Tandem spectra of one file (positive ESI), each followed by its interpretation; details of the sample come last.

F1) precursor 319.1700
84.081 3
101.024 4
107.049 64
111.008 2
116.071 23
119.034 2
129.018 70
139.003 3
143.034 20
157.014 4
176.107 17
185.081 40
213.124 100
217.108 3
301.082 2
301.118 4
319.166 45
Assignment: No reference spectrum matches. No confident formula. Small ions: 143.034 C6H7O4+, 129.018 C5H5O4+, 116.071 C5H10NO2+, 107.049 C7H7O+. Retention 114 s.

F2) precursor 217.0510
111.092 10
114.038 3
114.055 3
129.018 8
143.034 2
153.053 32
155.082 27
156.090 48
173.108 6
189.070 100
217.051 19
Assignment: The ion is C7H14NaO4S+. Another ion of the same compound would help confirm this. Some main peaks are unassigned, so the spectrum may be mixed. Retention 116 s.

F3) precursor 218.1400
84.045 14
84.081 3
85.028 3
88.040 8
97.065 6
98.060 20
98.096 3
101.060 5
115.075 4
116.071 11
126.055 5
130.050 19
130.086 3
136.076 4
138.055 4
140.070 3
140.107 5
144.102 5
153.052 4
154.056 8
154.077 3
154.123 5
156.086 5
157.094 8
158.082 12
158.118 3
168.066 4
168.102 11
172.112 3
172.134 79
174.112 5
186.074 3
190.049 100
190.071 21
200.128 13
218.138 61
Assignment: Tentative composition C10H20NO4+. Likely class: Carboxylic acids and derivatives. Retention 116 s.
Annotated peaks: m/z 84.045 C4H6NO+ loss of C6H14O3; m/z 88.040 C3H6NO2+ loss of C7H14O2; m/z 97.065 C6H9O+ loss of C4H11NO3; m/z 98.060 C5H8NO+ loss of C5H12O3; m/z 101.060 C5H9O2+ loss of C5H11NO2; m/z 116.071 C5H10NO2+ loss of C5H10O2; m/z 130.050 C5H8NO3+ loss of C5H12O; m/z 138.055 C7H8NO2+ loss of C3H12O2; m/z 140.107 C8H14NO+ loss of C2H6O3; m/z 144.102 C7H14NO2+ loss of C3H6O2; m/z 154.123 C9H16NO+ loss of CH2O2 + H2O; m/z 158.082 C7H12NO3+ loss of C3H8O; m/z 168.102 C9H14NO2+ loss of CH6O2; m/z 172.134 C9H18NO2+ loss of CH2O2; m/z 174.112 C8H16NO3+ loss of C2H4O; m/z 200.128 C10H18NO3+ loss of H2O; m/z 218.138 precursor

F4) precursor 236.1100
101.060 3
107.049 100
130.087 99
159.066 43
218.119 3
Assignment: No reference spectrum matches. No confident formula. Small ions: 107.049 C7H7O+. Retention 117 s.

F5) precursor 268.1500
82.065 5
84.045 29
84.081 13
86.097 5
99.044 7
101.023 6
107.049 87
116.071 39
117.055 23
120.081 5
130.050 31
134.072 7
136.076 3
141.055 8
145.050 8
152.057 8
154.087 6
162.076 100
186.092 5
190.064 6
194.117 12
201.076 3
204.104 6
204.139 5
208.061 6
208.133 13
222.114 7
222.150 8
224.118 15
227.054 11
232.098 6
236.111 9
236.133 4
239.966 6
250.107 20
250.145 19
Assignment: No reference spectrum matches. No confident formula. Small ions: 162.076 C6H12NO4+, 134.072 C7H8N3+, 120.081 C8H10N+, 117.055 C5H9O3+, 116.071 C5H10NO2+, 107.049 C7H7O+, 86.097 C5H12N+, 84.081 C5H10N+, 84.045 C4H6NO+. Often a marker: 84.045 (glutamate or glutamine fragment); isomers are possible. Retention 117 s.

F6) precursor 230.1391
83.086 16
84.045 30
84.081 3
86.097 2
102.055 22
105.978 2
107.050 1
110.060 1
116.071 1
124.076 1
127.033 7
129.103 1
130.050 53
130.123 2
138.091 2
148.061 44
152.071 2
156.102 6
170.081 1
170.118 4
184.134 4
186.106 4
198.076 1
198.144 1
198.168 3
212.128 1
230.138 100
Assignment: Likely 2-(cyclohexylamino)pentanedioic acid, O=C(O)CCC(NC1CCCCC1)C(=O)O (C11H19NO4, [M+H]+). Likely class: Carboxylic acids and derivatives. Retention 118 s.
Annotated peaks: m/z 83.086 C6H11+ (piece *C1CCCCC1); m/z 84.045 C4H6NO+ loss of C7H14O3; m/z 84.081 C5H10N+ loss of C6H10O4; m/z 86.097 C5H12N+ loss of C6H8O4; m/z 102.055 C4H8NO2+ loss of C7H12O2; m/z 130.050 C5H8NO3+ loss of C6H12O; m/z 148.061 C5H10NO4+ (piece *NC(CCC(=O)O)C(=O)O); m/z 156.102 C8H14NO2+ (piece *C(NC1CCCCC1)C(=O)O); m/z 170.118 C9H16NO2+ (piece *CC(NC1CCCCC1)C(=O)O); m/z 184.134 C10H18NO2+ loss of CH2O2; m/z 230.138 precursor
Chance of each structure for C11H19NO4 [M+H]+: 2-(cyclohexylamino)pentanedioic acid, O=C(O)CCC(NC1CCCCC1)C(=O)O: 0.73; not listed: 0.27

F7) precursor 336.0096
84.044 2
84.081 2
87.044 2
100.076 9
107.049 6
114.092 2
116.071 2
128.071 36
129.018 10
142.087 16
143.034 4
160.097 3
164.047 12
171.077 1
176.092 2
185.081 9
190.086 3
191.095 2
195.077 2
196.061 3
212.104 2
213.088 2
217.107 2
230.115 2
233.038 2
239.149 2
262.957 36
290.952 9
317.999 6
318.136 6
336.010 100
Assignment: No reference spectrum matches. Formula candidates: C8H12NNaO10P+ 0.53. The first would be C8H12NO10P as [M+Na]+. If C8H12NNaO10P+: main product ions: 317.999 C8H10NNaO9P+, 290.952 C6H5NaO10P+, 262.957 C5H5NaO9P+, 164.047 C5H11NO3P+, 143.034 C6H7O4+, 129.018 C5H5O4+, 128.071 C6H10NO2+, 116.071 C5H10NO2+, 107.049 C7H7O+, 100.076 C5H10NO+, 87.044 C4H7O2+, 84.081 C5H10N+, 84.044 C4H6NO+. Mass differences fit H2O to 317.999, C2H7N to 290.952. Retention 118 s.

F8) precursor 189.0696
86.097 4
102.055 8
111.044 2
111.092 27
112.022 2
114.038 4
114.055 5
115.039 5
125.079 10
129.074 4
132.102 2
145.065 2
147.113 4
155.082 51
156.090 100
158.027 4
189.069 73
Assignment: Tentative composition C7H13N2O2S+. Retention 120 s.
Annotated peaks: m/z 102.055 C4H8NO2+ loss of C3H5NS; m/z 111.092 C6H11N2+ loss of CH2O2S; m/z 114.038 C5H8NS+ loss of C2H5NO2; m/z 114.055 C5H8NO2+ loss of C2H5NS; m/z 155.082 C7H11N2O2+ loss of H2S; m/z 158.027 C6H8NO2S+ loss of CH5N; m/z 189.069 precursor

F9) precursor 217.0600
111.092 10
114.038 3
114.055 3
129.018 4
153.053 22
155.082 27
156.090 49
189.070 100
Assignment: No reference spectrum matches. No confident formula. Small ions: 155.082 C7H11N2O2+. Retention 122 s.

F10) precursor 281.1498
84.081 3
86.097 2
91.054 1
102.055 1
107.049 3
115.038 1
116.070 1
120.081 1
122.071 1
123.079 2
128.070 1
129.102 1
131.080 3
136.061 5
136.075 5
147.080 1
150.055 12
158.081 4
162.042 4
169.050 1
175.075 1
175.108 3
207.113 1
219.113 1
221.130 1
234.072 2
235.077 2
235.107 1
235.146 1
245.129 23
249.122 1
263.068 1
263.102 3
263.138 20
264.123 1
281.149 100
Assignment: Likely formula C14H20N2O4 ([M+H]+, ion C14H21N2O4+). Retention 125 s.
Annotated peaks: m/z 84.081 C5H10N+ loss of C9H11NO4; m/z 86.097 C5H12N+ loss of C9H9NO4; m/z 107.049 C7H7O+ loss of C7H14N2O3; m/z 115.038 C5H7O3+ loss of C9H14N2O; m/z 120.081 C8H10N+ loss of C6H11NO4; m/z 128.070 C6H10NO2+ loss of C8H11NO2; m/z 129.102 C6H13N2O+ loss of C8H8O3; m/z 136.061 C4H10NO4+ loss of C10H11N; m/z 136.075 C8H10NO+ loss of C6H11NO3; m/z 150.055 C8H8NO2+ loss of C6H13NO2; m/z 158.081 C7H12NO3+ loss of C7H9NO; m/z 162.042 C8H6N2O2+•; m/z 169.050 C8H9O4+ loss of C6H12N2; m/z 175.075 C11H11O2+ loss of C3H10N2O2; m/z 175.108 C7H15N2O3+ loss of C7H6O; m/z 207.113 C11H15N2O2+ loss of C3H6O2; m/z 219.113 C12H15N2O2+ loss of C2H6O2; m/z 235.107 C12H15N2O3+ loss of C2H6O; m/z 245.129 C14H17N2O2+ loss of 2 H2O; m/z 264.123 C14H18NO4+ loss of NH3; m/z 281.149 precursor

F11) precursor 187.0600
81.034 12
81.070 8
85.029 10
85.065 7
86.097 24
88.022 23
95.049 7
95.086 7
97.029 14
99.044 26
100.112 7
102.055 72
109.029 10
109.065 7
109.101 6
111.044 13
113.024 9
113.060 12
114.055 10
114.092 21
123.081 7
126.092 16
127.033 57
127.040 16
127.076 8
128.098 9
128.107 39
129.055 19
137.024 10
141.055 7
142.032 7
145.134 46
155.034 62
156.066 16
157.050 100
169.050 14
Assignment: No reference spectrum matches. No confident formula. Mass differences fit H2O to 169.050, CH2O to 157.050, CH4O to 155.034, C2H4O2 to 127.040. Small ions: 169.050 C8H9O4+, 157.050 C7H9O4+, 155.034 C7H7O4+, 141.055 C7H9O3+, 129.055 C6H9O3+, 127.076 C7H11O2+, 127.040 C6H7O3+, 114.055 C5H8NO2+, 113.060 C6H9O2+, 113.024 C5H5O3+, 111.044 C6H7O2+, 109.065 C7H9O+, 109.029 C6H5O2+, 99.044 C5H7O2+, 97.029 C5H5O2+, 95.049 C6H7O+, 85.065 C5H9O+, 85.029 C4H5O2+, 81.070 C6H9+, 81.034 C5H5O+. Retention 125 s.

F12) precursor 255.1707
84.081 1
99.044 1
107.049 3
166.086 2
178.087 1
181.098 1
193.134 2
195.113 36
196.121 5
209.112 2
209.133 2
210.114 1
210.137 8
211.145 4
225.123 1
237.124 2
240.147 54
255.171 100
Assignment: Tentative composition C13H23N2O3+. Retention 126 s.
Annotated peaks: m/z 107.049 C7H7O+ loss of C6H16N2O2; m/z 166.086 C9H12NO2+ loss of C4H11NO; m/z 195.113 C10H15N2O2+ loss of C3H8O; m/z 210.137 C11H18N2O2+•; m/z 211.145 C11H19N2O2+ loss of C2H4O; m/z 240.147 C12H20N2O3+•; m/z 255.171 precursor

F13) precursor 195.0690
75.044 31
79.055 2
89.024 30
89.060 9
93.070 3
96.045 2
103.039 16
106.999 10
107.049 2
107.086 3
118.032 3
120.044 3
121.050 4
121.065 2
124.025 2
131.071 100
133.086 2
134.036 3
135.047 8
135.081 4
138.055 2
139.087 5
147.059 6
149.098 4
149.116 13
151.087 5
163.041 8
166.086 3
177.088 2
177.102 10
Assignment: Likely formula C7H14O4S ([M+H]+, ion C7H15O4S+). Retention 130 s.
Annotated peaks: m/z 75.044 C3H7O2+ loss of C4H8O2S; m/z 89.024 C3H5O3+ loss of C4H10OS; m/z 89.060 C4H9O2+ loss of C3H6O2S; m/z 103.039 C4H7O3+ loss of C3H8OS; m/z 121.050 C4H9O4+ loss of C3H6S; m/z 131.071 C6H11O3+ loss of CH4OS; m/z 135.047 C5H11O2S+ loss of C2H4O2

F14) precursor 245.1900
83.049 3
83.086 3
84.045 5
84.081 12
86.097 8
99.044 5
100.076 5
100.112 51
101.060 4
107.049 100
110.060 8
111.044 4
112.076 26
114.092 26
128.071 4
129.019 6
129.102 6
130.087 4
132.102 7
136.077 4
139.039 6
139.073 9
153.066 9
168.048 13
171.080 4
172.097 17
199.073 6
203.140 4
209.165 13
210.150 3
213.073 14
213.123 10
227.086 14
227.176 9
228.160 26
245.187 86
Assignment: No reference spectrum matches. No confident formula. Small ions: 107.049 C7H7O+. Retention 130 s.

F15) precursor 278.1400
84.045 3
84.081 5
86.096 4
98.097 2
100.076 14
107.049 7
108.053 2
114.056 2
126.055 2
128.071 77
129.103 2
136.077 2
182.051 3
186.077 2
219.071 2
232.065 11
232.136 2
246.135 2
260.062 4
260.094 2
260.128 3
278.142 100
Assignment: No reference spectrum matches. No confident formula. Small ions: 128.071 C6H10NO2+, 107.049 C7H7O+, 100.076 C5H10NO+, 84.081 C5H10N+. Retention 131 s.

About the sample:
Source given for the study: environmental samples
Instrument: Q Exactive
Extract: solid-phase extraction (PPL)
Setting: coral reef, Moorea
Material: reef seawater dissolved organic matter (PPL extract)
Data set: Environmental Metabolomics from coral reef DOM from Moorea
